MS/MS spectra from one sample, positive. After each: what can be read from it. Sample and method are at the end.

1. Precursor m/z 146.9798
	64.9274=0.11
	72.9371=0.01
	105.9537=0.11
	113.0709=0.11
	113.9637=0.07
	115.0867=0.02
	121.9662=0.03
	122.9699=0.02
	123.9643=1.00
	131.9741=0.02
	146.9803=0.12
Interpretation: Reads as inorganic or metal-containing ion. RT = 8.1 min

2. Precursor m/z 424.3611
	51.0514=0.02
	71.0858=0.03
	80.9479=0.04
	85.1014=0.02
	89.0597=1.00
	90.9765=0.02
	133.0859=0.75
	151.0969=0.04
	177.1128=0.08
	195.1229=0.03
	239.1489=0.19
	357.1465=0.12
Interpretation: Likely Laureth-5, CCCCCCCCCCCCOCCOCCOCCOCCOCCO or a close isomer (C22H46O6, [M+NH4]+). Class: Organooxygen compounds. RT = 8.0 min.
Candidates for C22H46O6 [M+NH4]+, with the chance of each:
  0.48 Laureth-5, CCCCCCCCCCCCOCCOCCOCCOCCOCCO
  0.17 CCCCCCCCCCC(C)OCCOCCOCCOCCOCCO
  0.09 CCCCCCCCCC(CC)OCCOCCOCCOCCOCCO
  0.04 CCCCCCCC(CCCC)OCCOCCOCCOCCOCCO
  0.22 something else
Annotated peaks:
  239.1489 = C10H23O6+ loss of C12H27N

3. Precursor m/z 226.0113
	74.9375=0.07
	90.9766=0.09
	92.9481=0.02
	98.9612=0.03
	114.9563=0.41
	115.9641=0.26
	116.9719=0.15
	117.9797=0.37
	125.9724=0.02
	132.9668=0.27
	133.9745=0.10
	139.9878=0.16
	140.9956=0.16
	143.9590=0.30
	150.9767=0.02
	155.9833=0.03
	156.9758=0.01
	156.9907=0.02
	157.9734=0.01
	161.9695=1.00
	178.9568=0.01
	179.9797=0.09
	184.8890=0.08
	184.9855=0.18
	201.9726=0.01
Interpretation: Reads as inorganic or metal-containing ion. RT = 8.1 min

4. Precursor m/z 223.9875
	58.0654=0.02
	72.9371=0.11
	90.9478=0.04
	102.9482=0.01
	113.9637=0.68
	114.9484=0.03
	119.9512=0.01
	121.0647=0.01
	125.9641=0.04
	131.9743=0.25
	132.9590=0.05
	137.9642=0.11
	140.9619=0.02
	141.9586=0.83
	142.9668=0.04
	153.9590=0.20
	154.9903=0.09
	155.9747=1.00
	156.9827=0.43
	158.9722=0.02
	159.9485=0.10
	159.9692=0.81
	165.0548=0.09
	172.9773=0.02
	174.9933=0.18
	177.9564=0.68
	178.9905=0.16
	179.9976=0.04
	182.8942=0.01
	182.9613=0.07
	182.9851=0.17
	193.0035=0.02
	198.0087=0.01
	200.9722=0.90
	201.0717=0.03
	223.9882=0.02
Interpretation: Reads as inorganic or metal-containing ion. RT = 8.1 min

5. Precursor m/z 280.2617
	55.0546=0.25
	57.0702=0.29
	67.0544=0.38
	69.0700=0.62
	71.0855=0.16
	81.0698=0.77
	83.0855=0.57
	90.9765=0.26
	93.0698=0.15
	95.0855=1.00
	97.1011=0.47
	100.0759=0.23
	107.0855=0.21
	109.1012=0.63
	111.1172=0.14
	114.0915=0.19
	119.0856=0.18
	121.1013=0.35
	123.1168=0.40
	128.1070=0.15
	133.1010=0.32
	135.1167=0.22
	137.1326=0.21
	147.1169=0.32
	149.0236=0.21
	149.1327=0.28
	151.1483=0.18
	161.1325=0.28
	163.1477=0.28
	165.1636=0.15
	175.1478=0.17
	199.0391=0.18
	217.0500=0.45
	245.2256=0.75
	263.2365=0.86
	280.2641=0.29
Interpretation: Tentatively the lipid FA 18:2 amide (C18H33NO, [M+H]+). RT = 8.1 min.
Annotated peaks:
  55.0546 = C4H7+
  57.0702 = C4H9+
  67.0544 = C5H7+
  69.0700 = C5H9+
  71.0855 = C5H11+
  81.0698 = C6H9+ loss of C12H25NO
  83.0855 = C6H11+ loss of C12H23NO
  93.0698 = C7H9+ loss of C11H25NO
  95.0855 = C7H11+ loss of C11H23NO
  97.1011 = C7H13+ loss of C11H21NO
  100.0759 = C5H10NO+ loss of C13H24
  107.0855 = C8H11+ loss of C10H23NO
  109.1012 = C8H13+ loss of C10H21NO
  111.1172 = C8H15+ loss of C10H19NO
  114.0915 = C6H12NO+ loss of C12H22
  119.0856 = C9H11+ loss of C9H23NO
  121.1013 = C9H13+ loss of C9H21NO
  123.1168 = C9H15+ loss of C9H19NO
  128.1070 = C7H14NO+ loss of C11H20
  133.1010 = C10H13+ loss of C8H21NO
  135.1167 = C10H15+ loss of C8H19NO
  137.1326 = C10H17+ loss of C8H17NO
  147.1169 = C11H15+ loss of C7H19NO
  149.1327 = C11H17+ loss of C7H17NO
  151.1483 = C11H19+ loss of C7H15NO
  163.1477 = C12H19+ loss of C6H15NO
  165.1636 = C12H21+ loss of C6H13NO
  245.2256 = C18H29+ loss of H2O + NH3
  263.2365 = C18H31O+ loss of NH3
  280.2641 = C18H34NO+ (precursor)

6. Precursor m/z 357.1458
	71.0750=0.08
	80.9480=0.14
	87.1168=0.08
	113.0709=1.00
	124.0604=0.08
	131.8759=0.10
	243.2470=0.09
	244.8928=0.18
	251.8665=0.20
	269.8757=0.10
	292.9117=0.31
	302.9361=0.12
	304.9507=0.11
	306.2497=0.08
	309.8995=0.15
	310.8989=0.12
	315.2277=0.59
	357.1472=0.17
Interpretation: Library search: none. Formula: undetermined. By mass alone: 113.0709 C5H9N2O+, 87.1168 C6H15+. RT = 8.1 min

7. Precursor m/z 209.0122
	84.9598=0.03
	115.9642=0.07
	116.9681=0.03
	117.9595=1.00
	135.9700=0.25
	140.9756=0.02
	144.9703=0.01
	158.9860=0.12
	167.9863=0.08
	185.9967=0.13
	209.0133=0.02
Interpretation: Reads as inorganic or metal-containing ion. RT = 8.1 min

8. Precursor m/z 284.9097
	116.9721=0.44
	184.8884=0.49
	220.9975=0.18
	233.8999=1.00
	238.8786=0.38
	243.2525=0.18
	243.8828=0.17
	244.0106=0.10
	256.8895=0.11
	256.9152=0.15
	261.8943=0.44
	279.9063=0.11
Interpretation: Reads as inorganic or metal-containing ion. RT = 8.0 min

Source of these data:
Organism or sample type: Ursus thibetanus
MS platform: Q Exactive
Method: LC-MS/MS, Q Exactive, DDA
Material: feces
Extract: 50% methanol
Dataset: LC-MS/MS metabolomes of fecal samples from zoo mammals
